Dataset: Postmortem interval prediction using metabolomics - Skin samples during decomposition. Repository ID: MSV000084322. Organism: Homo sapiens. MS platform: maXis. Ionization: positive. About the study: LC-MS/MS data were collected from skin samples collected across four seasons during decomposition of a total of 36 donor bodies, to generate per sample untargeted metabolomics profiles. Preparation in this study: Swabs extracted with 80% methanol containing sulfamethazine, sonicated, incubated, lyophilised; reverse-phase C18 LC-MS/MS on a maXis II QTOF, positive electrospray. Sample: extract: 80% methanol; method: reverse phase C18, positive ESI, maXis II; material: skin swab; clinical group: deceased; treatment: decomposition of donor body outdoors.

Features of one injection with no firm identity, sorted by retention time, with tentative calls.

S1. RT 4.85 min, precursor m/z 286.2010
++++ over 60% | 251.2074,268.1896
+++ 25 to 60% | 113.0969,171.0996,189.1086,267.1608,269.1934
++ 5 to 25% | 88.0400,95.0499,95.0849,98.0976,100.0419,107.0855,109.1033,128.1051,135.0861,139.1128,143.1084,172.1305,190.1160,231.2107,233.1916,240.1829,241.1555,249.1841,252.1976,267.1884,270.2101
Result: Best ion formula, uncertain: C15H28NO4+. Much of the strong signal is not assigned to this ion.

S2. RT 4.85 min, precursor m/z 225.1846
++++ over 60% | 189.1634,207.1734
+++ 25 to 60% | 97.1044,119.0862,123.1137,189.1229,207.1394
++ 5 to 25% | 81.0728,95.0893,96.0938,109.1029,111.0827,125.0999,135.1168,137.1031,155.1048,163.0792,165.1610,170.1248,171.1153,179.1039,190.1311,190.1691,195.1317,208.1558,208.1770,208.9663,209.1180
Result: Neutral losses: H2O to 207.1734, 2 H2O to 189.1634. Small ions: 109.1029 C8H13+.

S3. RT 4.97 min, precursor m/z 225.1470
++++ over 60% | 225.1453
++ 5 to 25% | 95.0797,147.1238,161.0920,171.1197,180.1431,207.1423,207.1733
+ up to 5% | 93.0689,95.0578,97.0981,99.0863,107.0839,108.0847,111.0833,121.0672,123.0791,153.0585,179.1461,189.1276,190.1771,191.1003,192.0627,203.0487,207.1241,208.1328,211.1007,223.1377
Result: Neutral losses: 2 H2O to 189.1276. Small ions: 147.1238 C5H15N4O+.

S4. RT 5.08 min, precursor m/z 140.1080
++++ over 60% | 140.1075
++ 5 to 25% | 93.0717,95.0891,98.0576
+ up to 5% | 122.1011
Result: Best ion formula, uncertain: C8H14NO+. This scan alone may not settle the call.

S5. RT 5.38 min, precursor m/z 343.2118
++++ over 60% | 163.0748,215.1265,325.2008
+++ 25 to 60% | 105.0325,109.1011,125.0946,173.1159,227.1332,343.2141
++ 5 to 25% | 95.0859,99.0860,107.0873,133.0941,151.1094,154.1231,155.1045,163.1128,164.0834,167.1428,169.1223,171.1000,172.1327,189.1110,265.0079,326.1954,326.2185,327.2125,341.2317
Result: Neutral losses: H2O to 325.2008. Small ions: 107.0873 C8H11+, 95.0859 C7H11+.

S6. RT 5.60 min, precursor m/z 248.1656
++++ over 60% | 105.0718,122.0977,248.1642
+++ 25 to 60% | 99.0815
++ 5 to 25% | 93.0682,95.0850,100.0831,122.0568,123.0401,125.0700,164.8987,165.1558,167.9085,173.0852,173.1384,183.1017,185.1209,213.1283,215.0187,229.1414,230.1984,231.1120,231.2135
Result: Best ion formula, uncertain: C15H22NO2+. This scan alone may not settle the call. (p = 0.87).
Assigned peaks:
  93.0682 = C7H9+ loss of C8H13NO2
  95.0850 = C7H11+ loss of C8H11NO2
  99.0815 = C6H11O+ loss of C9H11NO
  122.0977 = C8H12N+ loss of C7H10O2
  213.1283 = C15H17O+ loss of H2O + NH3
  248.1642 = C15H22NO2+ precursor

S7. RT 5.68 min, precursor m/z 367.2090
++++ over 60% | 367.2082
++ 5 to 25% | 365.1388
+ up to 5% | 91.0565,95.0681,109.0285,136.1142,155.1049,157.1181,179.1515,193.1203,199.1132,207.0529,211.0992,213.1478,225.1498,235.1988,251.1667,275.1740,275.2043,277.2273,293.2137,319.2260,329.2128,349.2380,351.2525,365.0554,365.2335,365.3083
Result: Best ion formula, uncertain: C18H32NaO6+. This ion alone may not settle the call.

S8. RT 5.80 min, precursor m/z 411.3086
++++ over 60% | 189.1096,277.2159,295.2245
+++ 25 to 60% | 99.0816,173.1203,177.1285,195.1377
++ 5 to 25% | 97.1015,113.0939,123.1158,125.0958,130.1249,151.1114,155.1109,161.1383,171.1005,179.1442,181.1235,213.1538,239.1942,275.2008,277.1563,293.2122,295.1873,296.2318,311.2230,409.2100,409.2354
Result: Best ion formula, uncertain: C24H43O5+. (p = 0.82).
Assigned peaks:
  97.1015 = C7H13+
  99.0816 = C6H11O+
  123.1158 = C9H15+
  125.0958 = C8H13O+
  151.1114 = C10H15O+
  171.1005 = C9H15O3+
  177.1285 = C12H17O+
  179.1442 = C12H19O+
  181.1235 = C11H17O2+
  195.1377 = C12H19O2+
  277.2159 = C18H29O2+ loss of C6H14O3
  293.2122 = C18H29O3+ loss of C6H14O2
  295.1873 = C17H27O4+ loss of C7H16O
  295.2245 = C18H31O3+ loss of C6H12O2
  311.2230 = C18H31O4+ loss of C6H12O

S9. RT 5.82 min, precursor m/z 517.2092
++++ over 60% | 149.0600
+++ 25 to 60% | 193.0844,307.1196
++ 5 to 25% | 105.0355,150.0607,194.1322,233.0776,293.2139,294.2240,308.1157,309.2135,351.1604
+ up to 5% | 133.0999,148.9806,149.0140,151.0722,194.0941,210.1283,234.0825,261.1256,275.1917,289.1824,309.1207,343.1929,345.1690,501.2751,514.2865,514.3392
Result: Best ion formula, uncertain: C27H33O10+. Likely class: Benzene and substituted derivatives. This scan alone may not settle the call. (p = 0.83).
Assigned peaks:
  133.0999 = C10H13+
  149.0600 = C9H9O2+
  193.0844 = C11H13O3+
  261.1256 = C19H17O+
  307.1196 = C16H19O6+
  345.1690 = C20H25O5+ loss of C7H8O5
  351.1604 = C22H23O4+ loss of C5H10O6
Candidates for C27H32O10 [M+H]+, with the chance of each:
  O=C(CCCC(=O)OCCOCCOC(=O)c1ccccc1)OCCOCCOC(=O)c1ccccc1 (in silico) 11%
  something else 89%

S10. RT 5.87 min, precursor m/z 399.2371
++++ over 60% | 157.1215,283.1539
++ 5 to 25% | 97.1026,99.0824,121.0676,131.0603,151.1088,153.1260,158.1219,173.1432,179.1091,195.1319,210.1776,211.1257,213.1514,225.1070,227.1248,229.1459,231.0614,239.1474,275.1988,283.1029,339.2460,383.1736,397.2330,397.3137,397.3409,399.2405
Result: Small ions: 97.1026 C7H13+.

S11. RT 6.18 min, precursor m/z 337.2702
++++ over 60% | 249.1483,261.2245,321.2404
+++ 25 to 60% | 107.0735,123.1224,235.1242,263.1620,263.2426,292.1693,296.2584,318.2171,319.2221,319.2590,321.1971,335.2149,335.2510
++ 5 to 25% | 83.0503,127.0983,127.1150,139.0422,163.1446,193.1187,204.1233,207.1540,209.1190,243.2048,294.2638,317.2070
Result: Best ion formula, uncertain: C21H37O3+. This scan alone may not settle the call.

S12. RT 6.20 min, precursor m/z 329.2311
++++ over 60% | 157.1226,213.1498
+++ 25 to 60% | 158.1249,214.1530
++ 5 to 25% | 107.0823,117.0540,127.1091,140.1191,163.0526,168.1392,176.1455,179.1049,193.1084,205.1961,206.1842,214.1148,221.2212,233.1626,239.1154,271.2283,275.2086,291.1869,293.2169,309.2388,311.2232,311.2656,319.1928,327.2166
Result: Best ion formula, uncertain: C18H33O5+. (p = 0.80).
Assigned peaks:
  117.0540 = C5H9O3+
  157.1226 = C9H17O2+ loss of C9H16O3
  179.1049 = C11H15O2+ loss of C7H18O3
  193.1084 = C8H17O5+ loss of C10H16
  205.1961 = C15H25+ loss of C3H8O5
  213.1498 = C12H21O3+ loss of C6H12O2
  271.2283 = C16H31O3+ loss of C2H2O2
  311.2232 = C18H31O4+ loss of H2O

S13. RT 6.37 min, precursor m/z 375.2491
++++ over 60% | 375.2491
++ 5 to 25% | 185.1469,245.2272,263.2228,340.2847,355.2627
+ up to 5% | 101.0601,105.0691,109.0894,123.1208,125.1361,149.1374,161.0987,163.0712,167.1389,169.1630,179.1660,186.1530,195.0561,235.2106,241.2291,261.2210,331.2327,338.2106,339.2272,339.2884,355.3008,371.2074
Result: Best ion formula, uncertain: C21H36NaO4+. This ion alone may not settle the call.

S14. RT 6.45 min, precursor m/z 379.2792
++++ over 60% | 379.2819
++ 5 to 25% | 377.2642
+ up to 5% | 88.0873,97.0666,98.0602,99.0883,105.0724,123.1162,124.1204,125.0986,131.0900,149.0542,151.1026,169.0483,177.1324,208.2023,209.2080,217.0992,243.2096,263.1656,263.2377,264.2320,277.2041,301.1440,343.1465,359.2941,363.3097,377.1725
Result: Small ions: 97.0666 C6H9O+, 88.0873 C3H10N3+.

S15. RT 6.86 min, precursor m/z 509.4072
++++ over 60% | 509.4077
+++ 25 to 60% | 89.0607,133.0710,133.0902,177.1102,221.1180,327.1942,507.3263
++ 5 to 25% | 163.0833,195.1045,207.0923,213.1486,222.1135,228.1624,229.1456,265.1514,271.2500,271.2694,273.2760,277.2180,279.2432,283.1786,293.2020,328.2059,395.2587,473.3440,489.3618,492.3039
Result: Best ion formula, uncertain: C27H57O8+. This scan alone may not settle the call. Much of the strong signal is not assigned to this ion.

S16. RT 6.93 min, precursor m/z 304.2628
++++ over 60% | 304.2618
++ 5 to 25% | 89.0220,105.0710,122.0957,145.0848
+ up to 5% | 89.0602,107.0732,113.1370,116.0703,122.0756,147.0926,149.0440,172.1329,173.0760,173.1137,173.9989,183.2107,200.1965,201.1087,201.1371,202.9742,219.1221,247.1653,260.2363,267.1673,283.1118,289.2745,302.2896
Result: Best ion formula, uncertain: C20H34NO+. This scan alone may not settle the call.

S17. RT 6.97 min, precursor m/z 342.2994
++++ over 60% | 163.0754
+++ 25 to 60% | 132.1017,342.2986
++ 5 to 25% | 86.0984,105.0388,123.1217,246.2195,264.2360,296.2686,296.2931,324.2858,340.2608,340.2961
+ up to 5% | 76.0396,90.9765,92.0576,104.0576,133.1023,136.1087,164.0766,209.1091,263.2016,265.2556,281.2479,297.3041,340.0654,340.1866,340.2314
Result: Best ion formula, uncertain: C20H40NO3+.

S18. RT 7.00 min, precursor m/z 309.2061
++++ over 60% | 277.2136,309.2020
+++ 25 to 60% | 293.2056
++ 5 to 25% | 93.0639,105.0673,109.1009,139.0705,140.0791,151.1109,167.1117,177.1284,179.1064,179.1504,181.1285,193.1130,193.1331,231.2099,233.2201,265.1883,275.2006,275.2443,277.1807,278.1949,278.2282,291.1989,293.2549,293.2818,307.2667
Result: Neutral losses: H2O to 291.1989, CH4O to 277.1807.

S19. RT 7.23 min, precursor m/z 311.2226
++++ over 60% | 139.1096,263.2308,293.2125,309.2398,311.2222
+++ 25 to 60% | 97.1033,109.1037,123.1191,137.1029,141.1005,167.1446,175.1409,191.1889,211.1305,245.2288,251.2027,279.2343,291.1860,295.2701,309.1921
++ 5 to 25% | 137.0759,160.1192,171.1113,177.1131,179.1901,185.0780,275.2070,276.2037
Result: Best ion formula, uncertain: C18H31O4+. This scan alone may not settle the call. Much of the strong signal is not assigned to this ion.
